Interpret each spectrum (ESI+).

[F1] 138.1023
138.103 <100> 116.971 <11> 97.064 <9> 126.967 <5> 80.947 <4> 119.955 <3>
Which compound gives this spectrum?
Ion formula C7H12N3+; adduct and structure open. This scan alone may not settle the call. RT 804 s.

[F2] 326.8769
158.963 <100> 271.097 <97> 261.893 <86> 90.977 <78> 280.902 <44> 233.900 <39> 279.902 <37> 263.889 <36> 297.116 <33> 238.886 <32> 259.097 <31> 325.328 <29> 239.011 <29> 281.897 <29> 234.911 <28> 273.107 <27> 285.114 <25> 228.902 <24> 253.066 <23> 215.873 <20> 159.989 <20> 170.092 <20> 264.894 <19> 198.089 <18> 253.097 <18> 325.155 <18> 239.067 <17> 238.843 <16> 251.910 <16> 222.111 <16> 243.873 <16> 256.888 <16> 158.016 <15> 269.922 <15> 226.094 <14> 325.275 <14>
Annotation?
Likely inorganic or metal-containing ion. This scan alone may not settle the call. Estimated probability 0.68. RT 806 s.

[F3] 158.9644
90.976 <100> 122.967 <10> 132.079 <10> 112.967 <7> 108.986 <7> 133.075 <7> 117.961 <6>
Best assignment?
Likely inorganic or metal-containing ion. Estimated probability 0.65. RT 803 s.

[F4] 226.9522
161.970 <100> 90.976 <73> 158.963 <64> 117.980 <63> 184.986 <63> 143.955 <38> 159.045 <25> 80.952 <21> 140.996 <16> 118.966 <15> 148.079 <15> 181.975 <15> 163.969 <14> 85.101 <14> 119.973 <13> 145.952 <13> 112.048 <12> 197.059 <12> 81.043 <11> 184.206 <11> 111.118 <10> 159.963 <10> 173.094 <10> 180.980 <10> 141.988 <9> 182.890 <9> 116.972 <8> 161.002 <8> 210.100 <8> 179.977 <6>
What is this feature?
Likely inorganic or metal-containing ion. Estimated probability 0.80. RT 800 s.

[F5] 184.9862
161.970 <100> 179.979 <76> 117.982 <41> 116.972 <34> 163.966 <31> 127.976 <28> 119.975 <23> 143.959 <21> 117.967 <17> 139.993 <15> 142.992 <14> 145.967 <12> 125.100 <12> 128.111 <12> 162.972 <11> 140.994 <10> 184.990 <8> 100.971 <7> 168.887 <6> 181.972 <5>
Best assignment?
Likely inorganic or metal-containing ion. Estimated probability 0.80. RT 807 s.

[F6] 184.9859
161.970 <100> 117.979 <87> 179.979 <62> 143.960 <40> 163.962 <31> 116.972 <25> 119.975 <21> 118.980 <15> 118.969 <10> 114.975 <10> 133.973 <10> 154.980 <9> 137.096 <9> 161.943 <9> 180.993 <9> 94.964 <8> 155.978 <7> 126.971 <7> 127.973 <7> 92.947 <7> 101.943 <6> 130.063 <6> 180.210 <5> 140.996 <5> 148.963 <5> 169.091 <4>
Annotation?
Likely inorganic or metal-containing ion. Estimated probability 0.80. RT 803 s.

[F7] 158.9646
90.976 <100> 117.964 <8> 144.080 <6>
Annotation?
Reads as salt cluster ion (C2H2O4Na3+). This scan alone may not settle the call. Estimated probability 0.93. RT 801 s.

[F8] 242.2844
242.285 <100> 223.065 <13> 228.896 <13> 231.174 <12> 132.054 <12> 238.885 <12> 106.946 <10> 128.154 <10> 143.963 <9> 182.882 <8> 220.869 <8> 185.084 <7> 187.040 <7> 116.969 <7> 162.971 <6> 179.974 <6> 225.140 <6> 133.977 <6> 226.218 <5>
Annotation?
Tentative composition C16H36N+. RT 803 s.

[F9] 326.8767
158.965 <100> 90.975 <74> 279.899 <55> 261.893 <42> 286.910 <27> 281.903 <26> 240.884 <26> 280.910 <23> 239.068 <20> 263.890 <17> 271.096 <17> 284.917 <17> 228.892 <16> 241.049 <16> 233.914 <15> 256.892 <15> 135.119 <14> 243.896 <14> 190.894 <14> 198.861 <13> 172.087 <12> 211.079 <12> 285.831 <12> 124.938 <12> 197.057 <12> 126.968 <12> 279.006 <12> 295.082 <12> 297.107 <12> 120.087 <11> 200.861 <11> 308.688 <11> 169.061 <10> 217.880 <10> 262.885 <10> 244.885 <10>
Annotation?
Likely inorganic or metal-containing ion. Estimated probability 0.65. RT 802 s.

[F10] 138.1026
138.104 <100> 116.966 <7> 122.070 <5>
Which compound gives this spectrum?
Tentative composition C7H12N3+. RT 807 s.

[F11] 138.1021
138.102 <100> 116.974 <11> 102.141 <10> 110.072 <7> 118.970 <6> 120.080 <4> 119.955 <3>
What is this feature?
Tentative composition C7H12N3+. This scan alone may not settle the call. RT 801 s.

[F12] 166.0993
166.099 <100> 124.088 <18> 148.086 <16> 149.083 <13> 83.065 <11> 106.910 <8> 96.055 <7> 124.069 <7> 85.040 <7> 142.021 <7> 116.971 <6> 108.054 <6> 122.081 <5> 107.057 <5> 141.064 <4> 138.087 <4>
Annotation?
Neutral losses: C2H2O to 124.088. Small ions: 85.040 C3H5N2O+. No confident formula. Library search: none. RT 808 s.

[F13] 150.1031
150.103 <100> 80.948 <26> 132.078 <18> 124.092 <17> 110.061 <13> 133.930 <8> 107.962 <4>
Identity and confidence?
Tentative composition C8H12N3+. This scan alone may not settle the call. RT 807 s.

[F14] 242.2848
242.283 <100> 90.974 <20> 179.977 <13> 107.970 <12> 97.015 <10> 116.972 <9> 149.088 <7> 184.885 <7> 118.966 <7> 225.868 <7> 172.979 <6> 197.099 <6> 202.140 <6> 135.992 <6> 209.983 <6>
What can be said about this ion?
Tentative composition C16H36N+. RT 799 s.

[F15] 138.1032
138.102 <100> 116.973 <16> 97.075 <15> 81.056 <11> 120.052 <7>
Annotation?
Tentative composition C7H12N3+. This scan alone may not settle the call. RT 798 s.

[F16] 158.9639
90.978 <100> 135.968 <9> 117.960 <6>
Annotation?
Reads as salt cluster ion (C2H2O4Na3+). This scan alone may not settle the call. Estimated probability 0.91. RT 802 s.

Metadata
Organism or sample type: Citrus sinensis
Instrument: maXis 4G
Preparation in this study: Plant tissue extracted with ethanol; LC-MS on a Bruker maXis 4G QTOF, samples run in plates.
Sample: hlb disease rating: 4; material: Roots; strain: Valencia; genotype: rootstock: Swingle; health: Sick
Dataset: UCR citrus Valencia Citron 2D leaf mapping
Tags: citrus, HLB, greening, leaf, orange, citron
